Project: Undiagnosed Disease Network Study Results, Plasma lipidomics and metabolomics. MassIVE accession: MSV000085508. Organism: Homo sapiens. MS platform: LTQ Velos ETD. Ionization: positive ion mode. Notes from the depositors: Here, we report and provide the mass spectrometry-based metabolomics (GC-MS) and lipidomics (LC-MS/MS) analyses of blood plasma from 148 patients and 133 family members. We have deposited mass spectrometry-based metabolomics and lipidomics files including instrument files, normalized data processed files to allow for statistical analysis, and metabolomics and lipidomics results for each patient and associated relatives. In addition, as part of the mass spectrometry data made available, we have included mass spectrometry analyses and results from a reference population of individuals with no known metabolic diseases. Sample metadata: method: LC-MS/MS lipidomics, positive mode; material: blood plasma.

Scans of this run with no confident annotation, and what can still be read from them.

spec = Spectrum(title=1, precursor=392.2279, rt_sec=139, precursor_charge="1+", mass=[97.0645, 99.0439, 100.1121, 101.0595, 102.1276, 109.0647, 109.1010, 111.0434, 111.0806, 113.0595, 115.0751, 123.0804, 125.0598, 127.0749, 131.0706, 137.0962, 139.0757, 141.0553, 141.0912, 144.0629, 149.0236, 153.0905, 155.0709, 157.0855, 164.1063, 169.0857, 333.2015, 374.2362], RelativeIntensity=[100, 92, 26, 44, 67, 25, 12, 11, 36, 81, 53, 44, 19, 25, 28, 13, 16, 16, 16, 31, 16, 13, 14, 29, 11, 17, 16, 20], annotation=["C6H9O+", "C5H7O2+", "", "C5H9O2+", "", "C7H9O+", "C8H13+", "C6H7O2+", "C7H11O+", "C6H9O2+", "C6H11O2+", "C8H11O+", "C7H9O2+", "C7H11O2+", "C6H11O3+", "C9H13O+", "C8H11O2+", "C7H9O3+", "C8H13O2+", "", "C8H5O3+", "C9H13O2+", "C8H11O3+", "C8H13O3+", "C10H14NO+", "C9H13O3+", "", ""])
Annotation: Best ion formula, uncertain: C18H34NO8+. (p = 0.64)

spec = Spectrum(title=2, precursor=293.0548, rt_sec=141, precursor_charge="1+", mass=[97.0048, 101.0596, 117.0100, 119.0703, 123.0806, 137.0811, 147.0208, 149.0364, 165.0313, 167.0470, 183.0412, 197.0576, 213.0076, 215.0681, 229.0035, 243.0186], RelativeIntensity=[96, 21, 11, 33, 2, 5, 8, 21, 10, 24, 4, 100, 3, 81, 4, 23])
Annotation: Reads as inorganic or metal-containing ion. This scan alone may not settle the call. (p = 0.78)

spec = Spectrum(title=3, precursor=378.2121, rt_sec=144, precursor_charge="1+", mass=[90.0598, 97.0647, 99.0439, 101.0595, 109.0644, 111.0802, 113.0593, 115.0751, 123.0800, 131.0704, 141.0912, 142.0990, 157.0861, 179.1078, 318.1691, 350.8835, 360.2601], RelativeIntensity=[9, 54, 100, 27, 14, 27, 33, 39, 26, 25, 44, 20, 25, 10, 10, 11, 15], annotation=["", "C6H9O+", "C5H7O2+", "C5H9O2+", "C7H9O+", "C7H11O+", "C6H9O2+", "C6H11O2+", "C8H11O+", "C6H11O3+", "C8H13O2+", "", "C8H13O3+", "", "", "", ""])
Annotation: Best ion formula, uncertain: C17H32NO8+. The call may need more than this one scan. (p = 0.57)

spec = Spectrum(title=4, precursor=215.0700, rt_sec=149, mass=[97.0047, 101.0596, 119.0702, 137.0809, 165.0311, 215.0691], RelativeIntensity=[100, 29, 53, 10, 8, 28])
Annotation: Best ion formula, uncertain: C13H11O3+. Possibly formed in the source. Much of the strong signal is not assigned to this ion.

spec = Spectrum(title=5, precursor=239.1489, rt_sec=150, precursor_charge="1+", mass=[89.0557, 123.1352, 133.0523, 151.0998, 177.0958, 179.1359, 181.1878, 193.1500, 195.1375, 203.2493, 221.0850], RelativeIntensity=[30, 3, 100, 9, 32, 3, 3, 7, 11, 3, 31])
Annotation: The ion is C10H23O6+. This scan alone may not settle the call. Much of the strong signal is not assigned to this ion.

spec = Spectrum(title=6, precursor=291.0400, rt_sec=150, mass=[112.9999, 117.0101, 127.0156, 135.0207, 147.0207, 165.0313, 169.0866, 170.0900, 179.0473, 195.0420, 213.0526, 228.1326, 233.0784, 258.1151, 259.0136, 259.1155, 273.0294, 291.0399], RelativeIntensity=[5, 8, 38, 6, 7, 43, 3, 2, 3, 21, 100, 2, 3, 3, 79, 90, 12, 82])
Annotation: Reads as metal adduct ion. (p = 0.50)

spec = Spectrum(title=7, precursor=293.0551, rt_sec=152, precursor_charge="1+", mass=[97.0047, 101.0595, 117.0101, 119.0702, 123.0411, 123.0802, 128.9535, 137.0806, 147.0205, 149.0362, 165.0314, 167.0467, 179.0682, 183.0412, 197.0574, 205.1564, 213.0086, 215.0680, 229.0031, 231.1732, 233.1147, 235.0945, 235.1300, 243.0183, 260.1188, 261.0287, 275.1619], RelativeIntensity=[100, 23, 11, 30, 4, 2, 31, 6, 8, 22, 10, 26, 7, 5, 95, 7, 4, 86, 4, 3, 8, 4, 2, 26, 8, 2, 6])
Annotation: Reads as inorganic or metal-containing ion. This scan alone may not settle the call. (p = 0.78)

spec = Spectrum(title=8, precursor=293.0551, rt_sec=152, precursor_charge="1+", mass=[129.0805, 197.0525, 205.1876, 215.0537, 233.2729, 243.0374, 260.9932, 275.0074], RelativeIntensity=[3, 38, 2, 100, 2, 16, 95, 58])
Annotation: Reads as inorganic or metal-containing ion. This scan alone may not settle the call. (p = 0.78)

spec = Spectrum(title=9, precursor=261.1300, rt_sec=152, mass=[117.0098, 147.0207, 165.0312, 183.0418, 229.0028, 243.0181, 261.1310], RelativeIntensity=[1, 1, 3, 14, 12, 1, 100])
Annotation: The ion is C10H22NaO6+. This ion alone may not settle the call.

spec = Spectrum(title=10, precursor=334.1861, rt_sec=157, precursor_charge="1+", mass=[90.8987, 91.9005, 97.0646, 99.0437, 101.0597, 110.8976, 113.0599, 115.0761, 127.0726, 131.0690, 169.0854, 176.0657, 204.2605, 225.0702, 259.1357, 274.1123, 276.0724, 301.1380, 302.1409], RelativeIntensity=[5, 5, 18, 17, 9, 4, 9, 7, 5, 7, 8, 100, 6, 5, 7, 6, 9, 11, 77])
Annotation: Best ion formula, uncertain: C15H28NO7+. The call may need more than this one scan.

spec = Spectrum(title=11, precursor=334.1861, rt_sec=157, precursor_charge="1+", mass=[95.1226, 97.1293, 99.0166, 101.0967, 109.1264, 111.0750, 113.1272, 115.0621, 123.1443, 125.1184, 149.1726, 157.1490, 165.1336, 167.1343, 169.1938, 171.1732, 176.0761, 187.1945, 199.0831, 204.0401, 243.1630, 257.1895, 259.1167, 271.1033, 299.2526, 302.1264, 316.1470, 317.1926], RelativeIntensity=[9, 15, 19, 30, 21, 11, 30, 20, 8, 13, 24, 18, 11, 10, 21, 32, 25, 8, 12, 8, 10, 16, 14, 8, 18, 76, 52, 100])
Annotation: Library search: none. No confident formula. By mass alone: 101.0967 C6H13O+.

spec = Spectrum(title=12, precursor=378.2124, rt_sec=157, precursor_charge="1+", mass=[95.0491, 97.0643, 99.0439, 101.0602, 101.9657, 115.0755, 138.0451, 142.0982, 157.0858, 159.9629, 199.1658, 210.1111, 218.1830, 262.0102, 346.1628, 360.2607], RelativeIntensity=[37, 58, 100, 41, 29, 69, 52, 45, 43, 31, 25, 38, 27, 38, 34, 40], annotation=["C6H7O+", "C6H9O+", "C5H7O2+", "C5H9O2+", "", "C6H11O2+", "", "", "C8H13O3+", "", "", "", "", "", "C16H26O8+•", ""])
Annotation: Best ion formula, uncertain: C17H32NO8+. This ion alone may not settle the call. (p = 0.64)

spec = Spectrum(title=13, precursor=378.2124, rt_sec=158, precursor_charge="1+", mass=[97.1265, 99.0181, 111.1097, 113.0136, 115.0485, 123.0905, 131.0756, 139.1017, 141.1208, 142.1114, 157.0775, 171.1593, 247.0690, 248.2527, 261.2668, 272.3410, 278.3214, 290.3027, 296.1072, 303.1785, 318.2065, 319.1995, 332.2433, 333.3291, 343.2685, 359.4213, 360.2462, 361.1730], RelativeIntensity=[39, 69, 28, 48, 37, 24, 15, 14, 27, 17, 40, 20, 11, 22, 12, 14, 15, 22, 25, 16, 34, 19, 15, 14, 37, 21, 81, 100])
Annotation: Best ion formula, uncertain: C17H32NO8+. This ion alone may not settle the call. Much of the strong signal is not assigned to this ion.

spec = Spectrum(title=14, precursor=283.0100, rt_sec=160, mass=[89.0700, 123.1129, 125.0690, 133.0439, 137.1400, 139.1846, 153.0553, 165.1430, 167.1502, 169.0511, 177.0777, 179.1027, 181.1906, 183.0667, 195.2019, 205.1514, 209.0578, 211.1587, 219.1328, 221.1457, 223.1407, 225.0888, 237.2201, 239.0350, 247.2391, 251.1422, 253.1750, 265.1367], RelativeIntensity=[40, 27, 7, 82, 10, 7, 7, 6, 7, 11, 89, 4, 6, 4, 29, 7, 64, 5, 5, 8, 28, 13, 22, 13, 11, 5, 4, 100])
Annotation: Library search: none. No confident formula.

spec = Spectrum(title=15, precursor=367.1729, rt_sec=160, precursor_charge="1+", mass=[121.0625, 123.0418, 137.0576, 165.0526, 179.0680, 181.0842, 193.0840, 195.0992, 203.0293, 207.0996, 209.0789, 223.0947, 237.1105, 247.1300, 251.1255, 253.1049, 253.1417, 265.1413, 279.1204, 279.1569, 285.0703, 285.1076, 293.1364, 307.1168, 307.1519, 309.1309, 349.1661, 367.1737], RelativeIntensity=[2, 18, 5, 2, 3, 4, 8, 3, 3, 3, 6, 5, 8, 2, 2, 6, 2, 11, 5, 8, 3, 2, 3, 2, 6, 3, 2, 100], annotation=["C6H10NaO+", "C5H8NaO2+", "C6H10NaO2+", "C7H10NaO3+", "C8H12NaO3+", "C8H14NaO3+", "C9H14NaO3+", "C9H16NaO3+", "", "C10H16NaO3+", "C9H14NaO4+", "C10H16NaO4+", "C11H18NaO4+", "C13H20NaO3+", "C12H20NaO4+", "C11H18NaO5+", "C12H22NaO4+", "C13H22NaO4+", "C13H20NaO5+ (C4H8O2 lost)", "C14H24NaO4+ (C3H4O3 lost)", "", "", "C14H22NaO5+ (C3H6O2 lost)", "C14H20NaO6+ (C3H8O lost)", "C15H24NaO5+ (C2H4O2 lost)", "C14H22NaO6+ (C3H6O lost)", "", "precursor"])
Annotation: C17H28NaO7+; most likely C17H28O7 as [M+Na]+. No structure assigned. (p = 0.84)

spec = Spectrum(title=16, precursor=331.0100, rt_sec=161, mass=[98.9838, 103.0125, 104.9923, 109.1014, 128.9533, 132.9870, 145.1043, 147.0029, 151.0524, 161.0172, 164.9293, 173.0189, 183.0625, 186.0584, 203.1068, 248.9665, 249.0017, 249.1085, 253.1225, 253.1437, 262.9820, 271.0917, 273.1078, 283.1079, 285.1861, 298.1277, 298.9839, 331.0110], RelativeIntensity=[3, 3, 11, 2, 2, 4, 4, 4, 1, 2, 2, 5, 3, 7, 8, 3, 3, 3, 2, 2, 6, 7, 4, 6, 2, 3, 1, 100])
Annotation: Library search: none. No confident formula. Precursor loses CH4O to 298.9839. By mass alone: 109.1014 C8H13+.

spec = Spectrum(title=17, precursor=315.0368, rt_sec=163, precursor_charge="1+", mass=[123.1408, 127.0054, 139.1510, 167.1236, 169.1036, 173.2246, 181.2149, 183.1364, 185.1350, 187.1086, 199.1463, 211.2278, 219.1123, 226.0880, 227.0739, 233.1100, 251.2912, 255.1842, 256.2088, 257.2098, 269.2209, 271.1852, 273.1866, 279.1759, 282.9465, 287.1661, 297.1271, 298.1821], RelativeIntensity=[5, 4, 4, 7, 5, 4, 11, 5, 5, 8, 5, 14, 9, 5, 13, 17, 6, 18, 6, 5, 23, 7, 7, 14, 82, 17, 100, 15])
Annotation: Reads as inorganic or metal-containing ion. This scan alone may not settle the call. (p = 0.71)

spec = Spectrum(title=18, precursor=334.1863, rt_sec=166, precursor_charge="1+", mass=[97.0644, 97.0850, 99.0438, 101.0596, 109.0650, 113.0599, 115.0754, 121.9037, 123.0806, 127.0738, 131.0706, 132.9502, 157.0857, 169.0857, 176.0656, 197.9189, 212.8538, 215.1287, 222.1273, 284.2313, 302.1375, 325.9569, 329.0597, 334.1846], RelativeIntensity=[50, 8, 73, 30, 19, 38, 32, 10, 17, 11, 22, 9, 39, 29, 21, 9, 8, 36, 9, 11, 13, 9, 9, 100], annotation=["C6H9O+", "", "C5H7O2+", "C5H9O2+", "C7H9O+", "C6H9O2+", "C6H11O2+", "", "C8H11O+", "", "C6H11O3+", "", "C8H13O3+", "C9H13O3+", "", "", "", "C11H19O4+", "", "", "C14H22O7+•", "", "", "precursor"])
Annotation: C15H28NO7+; most likely C15H24O7 as [M+NH4]+. No structure assigned. This scan alone may not settle the call. (p = 0.73)

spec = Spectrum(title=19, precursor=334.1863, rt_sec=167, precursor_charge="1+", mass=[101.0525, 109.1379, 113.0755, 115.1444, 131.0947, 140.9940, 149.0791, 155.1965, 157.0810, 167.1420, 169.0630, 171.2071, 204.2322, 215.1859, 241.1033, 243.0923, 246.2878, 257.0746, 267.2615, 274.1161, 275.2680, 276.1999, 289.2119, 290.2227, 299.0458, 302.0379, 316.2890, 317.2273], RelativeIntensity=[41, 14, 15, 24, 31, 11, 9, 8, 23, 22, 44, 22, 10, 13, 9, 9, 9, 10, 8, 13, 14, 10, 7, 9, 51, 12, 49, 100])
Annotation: Best ion formula, uncertain: C15H28NO7+. This scan alone may not settle the call. Much of the strong signal is not assigned to this ion.
